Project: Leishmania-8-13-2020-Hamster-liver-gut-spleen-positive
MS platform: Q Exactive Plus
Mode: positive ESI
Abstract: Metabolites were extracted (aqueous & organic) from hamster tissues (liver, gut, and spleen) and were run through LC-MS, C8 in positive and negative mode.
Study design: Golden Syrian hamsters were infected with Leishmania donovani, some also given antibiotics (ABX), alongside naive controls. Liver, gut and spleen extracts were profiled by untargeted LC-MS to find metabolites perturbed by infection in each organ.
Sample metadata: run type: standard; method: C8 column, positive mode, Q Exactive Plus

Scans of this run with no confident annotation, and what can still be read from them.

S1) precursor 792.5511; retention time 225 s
m/z 57.071 [19.4](C4H9+)  67.055 [24.8](C5H7+)  71.086 [13.1](C5H11+)  79.055 [17.1](C6H7+)  81.070 [17.0](C6H9+)  91.055 [28.7](C7H7+)  93.070 [13.4](C7H9+)  95.086 [16.9](C7H11+)  105.070 [11.1](C8H9+)  651.534 [100.0].
Ion formula C45H79NO8P+; adduct and structure open. Estimated probability 1.00.

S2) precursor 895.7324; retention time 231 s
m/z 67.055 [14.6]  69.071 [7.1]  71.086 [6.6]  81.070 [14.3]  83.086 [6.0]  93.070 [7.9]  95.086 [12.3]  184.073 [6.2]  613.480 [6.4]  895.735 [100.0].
By mass alone: 95.086 C7H11+, 93.070 C7H9+, 83.086 C6H11+, 81.070 C6H9+, 71.086 C5H11+, 69.071 C5H9+, 67.055 C5H7+. Formula: undetermined. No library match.

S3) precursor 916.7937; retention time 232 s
m/z 67.055 [92.4](C5H7+)  69.071 [55.2](C5H9+)  79.055 [54.7](C6H7+)  81.070 [100.0](C6H9+)  93.070 [73.9](C7H9+)  95.086 [87.0](C7H11+)  277.216 [62.9](C18H29O2+)  599.503 [60.9](C39H67O4+)  615.497 [64.8]  617.513 [50.6].
Ion formula probably C57H106NO7+.

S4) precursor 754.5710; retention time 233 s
m/z 55.055 [9.3](C4H7+)  57.034 [20.8](C3H5O+)  57.071 [63.8](C4H9+)  67.055 [9.1](C5H7+)  69.071 [12.9](C5H9+)  71.086 [51.0](C5H11+)  81.070 [8.6](C6H9+)  85.102 [31.9](C6H13+)  316.299 [12.1]  613.555 [100.0](C41H73O3+ (loss of C2H8NO4P)).
Ion formula probably C43H81NO7P+. Estimated probability 0.86.

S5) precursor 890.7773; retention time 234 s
m/z 67.055 [90.7](C5H7+)  69.071 [52.5](C5H9+)  79.055 [53.0](C6H7+)  81.070 [100.0](C6H9+)  93.070 [67.4](C7H9+)  95.086 [88.4](C7H11+)  261.221 [52.9](C18H29O+)  577.518 [71.5]  589.481 [59.2]  599.503 [58.8].
Ion formula probably C55H104NO7+.

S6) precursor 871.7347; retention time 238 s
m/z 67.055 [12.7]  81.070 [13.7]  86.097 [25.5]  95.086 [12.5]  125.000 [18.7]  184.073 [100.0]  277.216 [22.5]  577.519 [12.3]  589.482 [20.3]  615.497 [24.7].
By mass alone: 95.086 C7H11+, 86.097 C5H12N+, 81.070 C6H9+, 67.055 C5H7+. Formula: undetermined. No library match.

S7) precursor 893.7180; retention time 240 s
m/z 67.055 [11.5](C5H7+)  69.071 [7.4](C5H9+)  71.086 [5.7](C5H11+)  79.055 [5.5](C6H7+)  81.070 [12.8](C6H9+)  93.070 [5.7](C7H9+)  95.086 [12.7](C7H11+)  317.208 [9.3](C18H30NaO3+)  578.519 [5.8]  893.718 [100.0](C55H98NaO7+ precursor).
Ion formula probably C55H98NaO7+.

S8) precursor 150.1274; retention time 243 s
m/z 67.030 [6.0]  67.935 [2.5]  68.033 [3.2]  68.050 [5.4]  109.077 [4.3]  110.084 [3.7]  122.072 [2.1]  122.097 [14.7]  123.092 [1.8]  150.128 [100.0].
Ion formula C10H16N+; adduct and structure open.

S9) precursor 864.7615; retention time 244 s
m/z 67.055 [85.7](C5H7+)  71.086 [64.1](C5H11+)  79.055 [51.4](C6H7+)  81.070 [100.0](C6H9+)  93.070 [53.7](C7H9+)  95.086 [99.4](C7H11+)  444.379 [73.4]  551.503 [69.6]  573.487 [83.8]  591.497 [96.3].
Ion formula probably C53H102NO7+. Estimated probability 0.73.

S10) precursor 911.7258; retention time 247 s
m/z 67.055 [13.6](C5H7+)  69.070 [11.4](C5H9+)  81.070 [16.4](C6H9+)  93.071 [9.8](C7H9+)  95.086 [15.4](C7H11+)  193.122 [34.6](C12H17O2+)  291.195 [15.5](C16H28NaO3+)  360.291 [9.3]  629.474 [15.8](C37H66NaO6+)  911.730 [100.0](C55H100NaO8+ precursor).
Ion formula probably C55H100NaO8+.

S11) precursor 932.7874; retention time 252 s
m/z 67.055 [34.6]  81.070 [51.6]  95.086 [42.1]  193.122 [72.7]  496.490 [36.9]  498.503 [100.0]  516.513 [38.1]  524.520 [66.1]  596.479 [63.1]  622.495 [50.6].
By mass alone: 95.086 C7H11+, 81.070 C6H9+, 67.055 C5H7+. Formula: undetermined. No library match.

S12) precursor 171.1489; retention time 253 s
m/z 55.055 [16.2](C4H7+ (loss of C5H12N2O))  72.045 [63.9](C3H6NO+ (loss of C6H13N))  72.081 [11.0](C4H10N+ (loss of C5H9NO))  83.086 [19.2](C6H11+ (loss of C3H8N2O))  89.071 [60.7](C3H9N2O+ (loss of C6H10))  100.112 [100.0](C6H14N+ (loss of C3H5NO))  113.107 [7.4](C6H13N2+ (loss of C3H6O))  118.984 [3.5]  142.146 [9.4]  171.149 [92.5](C9H19N2O+ precursor).
C9H19N2O+; most likely C9H18N2O as [M+H]+. No structure assigned. Estimated probability 0.76.

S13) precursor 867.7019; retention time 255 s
m/z 67.055 [13.3](C5H7+)  69.071 [8.1](C5H9+)  71.086 [11.9](C5H11+)  81.070 [16.6](C6H9+)  95.086 [15.0](C7H11+)  109.101 [8.5](C8H13+)  317.209 [10.6](C18H30NaO3+)  552.507 [6.8]  576.507 [9.6]  867.704 [100.0](C53H96NaO7+ precursor).
Ion formula probably C53H96NaO7+. Estimated probability 0.61.

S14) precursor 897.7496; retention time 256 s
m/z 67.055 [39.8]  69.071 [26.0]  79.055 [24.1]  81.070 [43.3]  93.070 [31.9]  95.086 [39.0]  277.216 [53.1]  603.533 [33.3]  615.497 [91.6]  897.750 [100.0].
By mass alone: 95.086 C7H11+, 93.070 C7H9+, 81.070 C6H9+, 79.055 C6H7+, 69.071 C5H9+, 67.055 C5H7+. Formula: undetermined. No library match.

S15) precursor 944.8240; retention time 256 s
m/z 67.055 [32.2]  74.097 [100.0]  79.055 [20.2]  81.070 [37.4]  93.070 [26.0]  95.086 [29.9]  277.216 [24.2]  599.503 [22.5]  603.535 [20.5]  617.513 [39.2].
By mass alone: 95.086 C7H11+, 93.070 C7H9+, 81.070 C6H9+, 79.055 C6H7+, 74.097 C4H12N+, 67.055 C5H7+. Formula: undetermined. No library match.

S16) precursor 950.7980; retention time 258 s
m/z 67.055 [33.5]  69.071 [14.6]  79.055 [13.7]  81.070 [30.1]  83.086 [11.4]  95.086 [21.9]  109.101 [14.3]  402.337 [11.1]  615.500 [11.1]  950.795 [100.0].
By mass alone: 109.101 C8H13+, 95.086 C7H11+, 83.086 C6H11+, 81.070 C6H9+, 79.055 C6H7+, 69.071 C5H9+, 67.055 C5H7+. Formula: undetermined. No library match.

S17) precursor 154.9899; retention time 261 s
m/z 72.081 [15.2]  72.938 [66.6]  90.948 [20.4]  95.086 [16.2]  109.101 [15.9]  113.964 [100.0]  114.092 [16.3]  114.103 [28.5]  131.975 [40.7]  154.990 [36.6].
Probably not a sample metabolite as such: iron adduct ion, FeC4H7N2O+. Estimated probability 0.93.

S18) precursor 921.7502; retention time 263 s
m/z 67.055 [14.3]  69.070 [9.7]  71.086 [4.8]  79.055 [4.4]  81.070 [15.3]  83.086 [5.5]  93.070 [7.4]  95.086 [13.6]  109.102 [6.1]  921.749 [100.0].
By mass alone: 109.102 C8H13+, 95.086 C7H11+, 93.070 C7H9+, 83.086 C6H11+, 81.070 C6H9+, 79.055 C6H7+, 71.086 C5H11+, 69.070 C5H9+, 67.055 C5H7+. Formula: undetermined. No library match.

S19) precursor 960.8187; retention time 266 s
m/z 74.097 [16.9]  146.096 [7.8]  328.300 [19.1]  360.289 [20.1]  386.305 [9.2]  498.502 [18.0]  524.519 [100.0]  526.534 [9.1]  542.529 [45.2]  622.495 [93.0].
By mass alone: 146.096 C10H12N+, 74.097 C4H12N+. Formula: undetermined. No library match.

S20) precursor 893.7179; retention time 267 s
m/z 67.055 [13.6](C5H7+)  69.071 [9.1](C5H9+)  71.086 [7.4](C5H11+)  81.070 [16.2](C6H9+)  83.086 [6.3](C6H11+)  93.070 [6.5](C7H9+)  95.086 [15.1](C7H11+)  109.101 [6.8](C8H13+)  317.208 [11.0]  893.719 [100.0](C55H98NaO7+ precursor).
C55H98NaO7+; most likely C55H98O7 as [M+Na]+. No structure assigned. Estimated probability 0.73.

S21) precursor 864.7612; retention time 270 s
m/z 67.055 [47.8](C5H7+)  69.071 [31.8](C5H9+)  71.086 [28.2](C5H11+)  81.070 [50.0](C6H9+)  93.070 [29.6](C7H9+)  95.086 [62.2](C7H11+)  109.102 [28.0](C8H13+)  551.505 [47.9](C35H67O4+)  573.487 [31.8]  591.498 [100.0](C37H67O5+).
Ion formula probably C53H102NO7+.

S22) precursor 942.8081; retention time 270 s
m/z 67.055 [28.2](C5H7+)  69.071 [18.6](C5H9+)  79.055 [18.1](C6H7+)  81.070 [33.4](C6H9+)  93.070 [25.0](C7H9+)  95.086 [24.4](C7H11+)  277.216 [61.8](C18H29O2+)  603.534 [43.5](C39H71O4+)  615.498 [100.0](C39H67O5+)  617.511 [17.6].
Ion formula probably C59H108NO7+.

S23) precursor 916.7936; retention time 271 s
m/z 67.055 [78.2](C5H7+)  69.071 [52.2](C5H9+)  81.070 [89.4](C6H9+)  93.070 [58.6](C7H9+)  95.086 [65.1](C7H11+)  277.216 [100.0](C18H29O2+)  577.519 [57.4](C37H69O4+)  589.483 [69.1](C37H65O5+)  615.498 [98.2](C39H67O5+)  617.513 [56.6].
Ion formula probably C57H106NO7+.

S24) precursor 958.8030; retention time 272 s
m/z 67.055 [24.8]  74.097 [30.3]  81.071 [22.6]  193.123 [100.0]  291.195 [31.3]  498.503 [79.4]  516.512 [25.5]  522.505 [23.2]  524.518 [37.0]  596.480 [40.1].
By mass alone: 81.071 C6H9+, 74.097 C4H12N+, 67.055 C5H7+. Formula: undetermined. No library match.

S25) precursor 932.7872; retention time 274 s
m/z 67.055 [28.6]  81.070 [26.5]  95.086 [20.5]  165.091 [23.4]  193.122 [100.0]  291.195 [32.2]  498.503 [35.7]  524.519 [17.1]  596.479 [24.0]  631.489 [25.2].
By mass alone: 95.086 C7H11+, 81.070 C6H9+, 67.055 C5H7+. Formula: undetermined. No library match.

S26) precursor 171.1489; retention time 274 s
m/z 55.055 [15.0](C4H7+ (loss of C5H12N2O))  72.045 [71.5](C3H6NO+ (loss of C6H13N))  72.081 [11.2](C4H10N+ (loss of C5H9NO))  83.086 [20.0](C6H11+ (loss of C3H8N2O))  89.071 [70.2](C3H9N2O+ (loss of C6H10))  93.058 [4.1]  100.112 [97.2](C6H14N+ (loss of C3H5NO))  113.108 [5.5](C6H13N2+ (loss of C3H6O))  142.146 [5.7]  171.149 [100.0](C9H19N2O+ precursor).
C9H19N2O+; most likely C9H18N2O as [M+H]+. No structure assigned. Estimated probability 0.76.

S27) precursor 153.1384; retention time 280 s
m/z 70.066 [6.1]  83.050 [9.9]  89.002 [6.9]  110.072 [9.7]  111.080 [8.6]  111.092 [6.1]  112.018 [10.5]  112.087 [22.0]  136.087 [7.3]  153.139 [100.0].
Ion formula C9H17N2+; adduct and structure open. This ion alone may not settle the call.

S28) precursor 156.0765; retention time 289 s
m/z 58.066 [12.7](C3H8N+ (loss of C3H2N2O2))  69.045 [50.2](C3H5N2+ (loss of C3H5NO2))  85.040 [7.7](C3H5N2O+ (loss of C3H5NO))  97.077 [6.1](C5H9N2+ (loss of CHNO2))  98.048 [100.0]  98.097 [6.2]  110.072 [66.0](C5H8N3+ (loss of CH2O2))  114.067 [12.6](C4H8N3O+ (loss of C2H2O))  139.074 [64.0](C6H9N3O+•)  156.077 [29.5](C6H10N3O2+ precursor).
C6H10N3O2+; most likely C6H9N3O2 as [M+H]+. No structure assigned. Estimated probability 0.72.
Structure candidates for C6H9N3O2 [M+H]+, most likely first: histidine, NC(Cc1c[nH]cn1)C(=O)O: 35%; none of these: 65%

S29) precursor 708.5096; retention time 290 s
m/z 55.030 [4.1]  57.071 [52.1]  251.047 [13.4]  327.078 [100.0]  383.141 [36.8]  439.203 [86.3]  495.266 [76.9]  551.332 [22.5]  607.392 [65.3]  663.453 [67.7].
Neutral losses: C2H7N to 663.453. By mass alone: 57.071 C4H9+. Formula: undetermined. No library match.

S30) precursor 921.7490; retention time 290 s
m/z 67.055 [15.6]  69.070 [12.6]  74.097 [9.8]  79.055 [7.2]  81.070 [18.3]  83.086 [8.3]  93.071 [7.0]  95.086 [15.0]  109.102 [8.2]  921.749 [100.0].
By mass alone: 109.102 C8H13+, 95.086 C7H11+, 93.071 C7H9+, 83.086 C6H11+, 81.070 C6H9+, 79.055 C6H7+, 74.097 C4H12N+, 69.070 C5H9+, 67.055 C5H7+. Formula: undetermined. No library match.

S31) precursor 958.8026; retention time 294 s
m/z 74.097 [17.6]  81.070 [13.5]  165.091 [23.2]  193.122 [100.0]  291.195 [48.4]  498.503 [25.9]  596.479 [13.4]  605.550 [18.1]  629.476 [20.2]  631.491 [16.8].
By mass alone: 81.070 C6H9+, 74.097 C4H12N+. Formula: undetermined. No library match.

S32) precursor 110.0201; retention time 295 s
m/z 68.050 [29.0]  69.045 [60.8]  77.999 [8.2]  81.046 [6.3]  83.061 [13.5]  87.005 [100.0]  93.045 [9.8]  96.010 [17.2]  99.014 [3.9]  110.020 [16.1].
Formula: undetermined. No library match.

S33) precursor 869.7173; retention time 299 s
m/z 67.055 [17.2](C5H7+)  69.071 [8.9](C5H9+)  71.086 [9.9](C5H11+)  81.070 [18.9](C6H9+)  95.086 [18.0](C7H11+)  109.102 [10.2](C8H13+)  277.217 [12.2](C18H29O2+)  589.483 [9.6]  613.479 [17.1]  869.719 [100.0](C53H98NaO7+ precursor).
Ion formula probably C53H98NaO7+.

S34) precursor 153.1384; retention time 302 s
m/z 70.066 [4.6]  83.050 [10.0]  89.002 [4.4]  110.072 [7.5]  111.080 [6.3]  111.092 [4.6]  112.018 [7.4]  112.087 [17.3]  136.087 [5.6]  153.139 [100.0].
Ion formula probably C9H17N2+. This spectrum alone may not be enough to confirm it.
